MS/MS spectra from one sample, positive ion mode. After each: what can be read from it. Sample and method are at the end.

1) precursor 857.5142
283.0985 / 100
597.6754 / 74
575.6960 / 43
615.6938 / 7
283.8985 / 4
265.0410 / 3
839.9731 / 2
Best ion formula, uncertain: C43H79NaO13P+. This scan alone may not settle the call. Some main peaks are unassigned, so the spectrum may be mixed. RT = 46.7 min

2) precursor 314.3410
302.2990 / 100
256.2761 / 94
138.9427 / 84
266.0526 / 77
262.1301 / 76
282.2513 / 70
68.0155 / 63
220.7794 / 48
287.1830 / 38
Best ion formula, uncertain: C20H44NO+. Some main peaks are unassigned, so the spectrum may be mixed. RT = 46.8 min

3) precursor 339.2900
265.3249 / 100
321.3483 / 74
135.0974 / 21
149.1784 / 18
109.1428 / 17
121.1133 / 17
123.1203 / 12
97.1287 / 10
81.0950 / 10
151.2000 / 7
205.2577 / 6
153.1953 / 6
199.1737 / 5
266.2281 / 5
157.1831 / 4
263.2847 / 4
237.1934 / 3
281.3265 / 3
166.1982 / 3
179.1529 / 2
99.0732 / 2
Best ion formula, uncertain: C21H39O3+. This scan alone may not settle the call. Some main peaks are unassigned, so the spectrum may be mixed. RT = 46.9 min

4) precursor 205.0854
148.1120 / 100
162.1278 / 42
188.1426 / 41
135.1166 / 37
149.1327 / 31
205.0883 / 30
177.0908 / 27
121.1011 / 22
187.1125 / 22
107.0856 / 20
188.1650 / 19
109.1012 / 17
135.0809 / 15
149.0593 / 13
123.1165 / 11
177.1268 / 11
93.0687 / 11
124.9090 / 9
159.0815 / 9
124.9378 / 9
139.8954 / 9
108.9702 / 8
Best ion formula, uncertain: C12H13O3+. The call may need more than this one scan. RT = 46.9 min

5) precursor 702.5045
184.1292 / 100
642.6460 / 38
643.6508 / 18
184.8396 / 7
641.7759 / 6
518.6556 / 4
Best ion formula, uncertain: C38H73NO8P+. This scan alone may not settle the call. Some main peaks are unassigned, so the spectrum may be mixed. RT = 46.9 min

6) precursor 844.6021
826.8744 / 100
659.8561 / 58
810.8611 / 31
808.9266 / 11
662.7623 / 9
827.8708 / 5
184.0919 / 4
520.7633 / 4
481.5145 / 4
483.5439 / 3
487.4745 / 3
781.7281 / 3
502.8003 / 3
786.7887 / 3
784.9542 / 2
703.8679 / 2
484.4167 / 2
Best ion formula, uncertain: C46H87NO10P+. This scan alone may not settle the call. Some main peaks are unassigned, so the spectrum may be mixed. RT = 47.0 min

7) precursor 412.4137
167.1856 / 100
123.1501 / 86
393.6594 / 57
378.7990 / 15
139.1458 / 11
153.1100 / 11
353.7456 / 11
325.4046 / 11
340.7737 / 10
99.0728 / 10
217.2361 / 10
Composition C26H54NO2+; not identified further. This scan alone may not settle the call. Some main peaks are unassigned, so the spectrum may be mixed. RT = 47.3 min

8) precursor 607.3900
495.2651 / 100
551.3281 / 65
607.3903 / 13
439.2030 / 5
Best ion formula, uncertain: C38H56O4P+. (p = 0.70). RT = 47.3 min.
Ranked candidates for C38H55O4P [M+H]+: CC(C)(C)c1ccc(OP(=O)(Oc2ccc(C(C)(C)C)cc2C(C)(C)C)Oc2ccc(C(C)(C)C)cc2C(C)(C)C)cc1 (in silico) (14%); not listed (86%)
Peak assignments: m/z 439.2030 C26H32O4P+; m/z 495.2651 C30H40O4P+; m/z 551.3281 C34H48O4P+ loss of C4H8; m/z 607.3903 C38H56O4P+ (precursor)

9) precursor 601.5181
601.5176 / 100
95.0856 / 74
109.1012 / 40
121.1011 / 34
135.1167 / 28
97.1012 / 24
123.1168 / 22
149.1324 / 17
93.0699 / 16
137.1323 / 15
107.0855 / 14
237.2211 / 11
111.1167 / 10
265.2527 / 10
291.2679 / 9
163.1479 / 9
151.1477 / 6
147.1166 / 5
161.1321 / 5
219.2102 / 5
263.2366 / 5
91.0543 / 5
Likely formula C39H70O5 ([M+H-H2O]+, ion C39H69O4+). (p = 0.83). RT = 47.3 min.
Peak assignments: m/z 91.0543 C7H7+; m/z 93.0699 C7H9+; m/z 95.0856 C7H11+; m/z 97.1012 C7H13+; m/z 107.0855 C8H11+; m/z 109.1012 C8H13+; m/z 111.1167 C8H15+; m/z 121.1011 C9H13+; m/z 123.1168 C9H15+; m/z 135.1167 C10H15+; m/z 137.1323 C10H17+; m/z 147.1166 C11H15+; m/z 149.1324 C11H17+; m/z 151.1477 C11H19+; m/z 161.1321 C12H17+; m/z 163.1479 C12H19+; m/z 219.2102 C16H27+; m/z 237.2211 C16H29O+; m/z 263.2366 C18H31O+; m/z 265.2527 C18H33O+; m/z 291.2679 C20H35O+; m/z 601.5176 C39H69O4+ (precursor)

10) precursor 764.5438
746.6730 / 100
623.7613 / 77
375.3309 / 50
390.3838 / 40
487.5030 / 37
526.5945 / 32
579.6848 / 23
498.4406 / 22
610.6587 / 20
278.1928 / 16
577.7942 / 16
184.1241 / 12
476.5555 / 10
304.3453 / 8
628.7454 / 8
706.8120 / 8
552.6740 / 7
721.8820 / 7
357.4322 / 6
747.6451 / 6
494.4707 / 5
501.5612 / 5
Best ion formula, uncertain: C40H79NO10P+. RT = 47.5 min

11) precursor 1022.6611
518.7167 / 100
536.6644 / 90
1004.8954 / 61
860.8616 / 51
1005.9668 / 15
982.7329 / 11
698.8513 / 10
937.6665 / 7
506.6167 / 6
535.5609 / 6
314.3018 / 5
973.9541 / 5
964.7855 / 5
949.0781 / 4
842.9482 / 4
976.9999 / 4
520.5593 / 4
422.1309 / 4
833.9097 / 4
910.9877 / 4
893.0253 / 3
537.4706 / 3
Best ion formula, uncertain: C52H96NO18+. This scan alone may not settle the call. Some main peaks are unassigned, so the spectrum may be mixed. RT = 47.6 min

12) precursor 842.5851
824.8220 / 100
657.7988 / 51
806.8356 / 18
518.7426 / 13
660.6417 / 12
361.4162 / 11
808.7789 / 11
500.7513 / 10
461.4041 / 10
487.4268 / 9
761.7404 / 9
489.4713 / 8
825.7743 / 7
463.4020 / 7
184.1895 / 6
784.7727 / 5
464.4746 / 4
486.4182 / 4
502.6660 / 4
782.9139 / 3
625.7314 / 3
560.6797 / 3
Best ion formula, uncertain: C46H85NO10P+. This scan alone may not settle the call. Some main peaks are unassigned, so the spectrum may be mixed. RT = 47.6 min

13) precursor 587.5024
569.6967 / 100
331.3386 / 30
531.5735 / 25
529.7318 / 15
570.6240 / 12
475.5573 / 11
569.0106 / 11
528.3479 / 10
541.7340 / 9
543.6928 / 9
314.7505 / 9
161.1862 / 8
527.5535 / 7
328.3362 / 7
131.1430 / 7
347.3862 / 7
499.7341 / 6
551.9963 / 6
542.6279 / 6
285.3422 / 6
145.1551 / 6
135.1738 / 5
Best ion formula, uncertain: C38H67O4+. This scan alone may not settle the call. RT = 47.8 min

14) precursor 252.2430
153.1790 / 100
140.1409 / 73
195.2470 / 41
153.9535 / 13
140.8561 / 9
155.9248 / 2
Best ion formula, uncertain: C15H30N3+. This scan alone may not settle the call. Some main peaks are unassigned, so the spectrum may be mixed. RT = 47.8 min

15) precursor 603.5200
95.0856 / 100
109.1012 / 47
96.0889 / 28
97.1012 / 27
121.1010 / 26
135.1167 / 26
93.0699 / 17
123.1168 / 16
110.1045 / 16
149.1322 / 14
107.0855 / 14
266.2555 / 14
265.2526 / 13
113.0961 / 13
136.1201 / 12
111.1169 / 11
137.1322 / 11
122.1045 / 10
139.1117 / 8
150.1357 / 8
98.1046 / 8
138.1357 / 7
Small ions: 149.1322 C11H17+, 137.1322 C10H17+, 135.1167 C10H15+, 123.1168 C9H15+, 121.1010 C9H13+, 111.1169 C8H15+, 109.1012 C8H13+, 107.0855 C8H11+, 97.1012 C7H13+, 95.0856 C7H11+, 93.0699 C7H9+. Candidate ion formulas, none certain: C35H71O7+, score 0.13. RT = 47.8 min

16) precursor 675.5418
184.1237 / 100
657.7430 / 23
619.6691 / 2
Best ion formula, uncertain: C37H76N2O6P+. (p = 0.74). RT = 47.9 min.
Peak assignments: m/z 184.1237 C14H16+•

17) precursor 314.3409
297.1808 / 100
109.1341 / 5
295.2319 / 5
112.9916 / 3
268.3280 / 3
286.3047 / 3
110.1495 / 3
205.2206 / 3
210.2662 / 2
Best ion formula, uncertain: C20H44NO+. Some main peaks are unassigned, so the spectrum may be mixed. RT = 47.9 min

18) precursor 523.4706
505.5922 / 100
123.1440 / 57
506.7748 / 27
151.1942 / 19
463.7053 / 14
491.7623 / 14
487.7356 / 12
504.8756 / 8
Composition C33H63O4+; not identified further. This scan alone may not settle the call. RT = 47.9 min

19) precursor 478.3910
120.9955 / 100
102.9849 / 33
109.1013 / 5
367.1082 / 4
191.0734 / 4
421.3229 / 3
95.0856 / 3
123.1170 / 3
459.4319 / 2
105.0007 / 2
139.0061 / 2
Candidate ion formulas, none certain: C26H56NO4S+, score 0.30. RT = 48.0 min

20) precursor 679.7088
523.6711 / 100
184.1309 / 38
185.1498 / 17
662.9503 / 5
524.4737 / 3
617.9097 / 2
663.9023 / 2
Likely inorganic or metal-containing ion. (p = 0.65). RT = 48.1 min

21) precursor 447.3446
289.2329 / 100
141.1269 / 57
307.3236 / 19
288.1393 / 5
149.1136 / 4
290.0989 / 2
Best ion formula, uncertain: C28H47O4+. This scan alone may not settle the call. Some main peaks are unassigned, so the spectrum may be mixed. RT = 48.1 min

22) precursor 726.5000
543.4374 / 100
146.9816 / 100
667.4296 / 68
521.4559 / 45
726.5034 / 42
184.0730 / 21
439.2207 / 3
Likely formula C38H74NO8P ([M+Na]+, ion C38H74NNaO8P+). Class: Glycerophospholipids. (p = 0.87). RT = 48.1 min.
Peak assignments: m/z 146.9816 C2H5NaO4P+; m/z 667.4296 C35H65NaO8P+ loss of C3H9N; m/z 726.5034 C38H74NNaO8P+ (precursor)

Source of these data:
Sample origin: Homo sapiens
MS platform: LTQ Orbitrap Velos
Preparation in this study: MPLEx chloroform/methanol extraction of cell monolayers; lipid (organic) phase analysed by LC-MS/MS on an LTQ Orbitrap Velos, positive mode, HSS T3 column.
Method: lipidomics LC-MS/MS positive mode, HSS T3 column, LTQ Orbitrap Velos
Treatment: mock infection
Material: primary human airway epithelial cells
Time: 0 h
Study: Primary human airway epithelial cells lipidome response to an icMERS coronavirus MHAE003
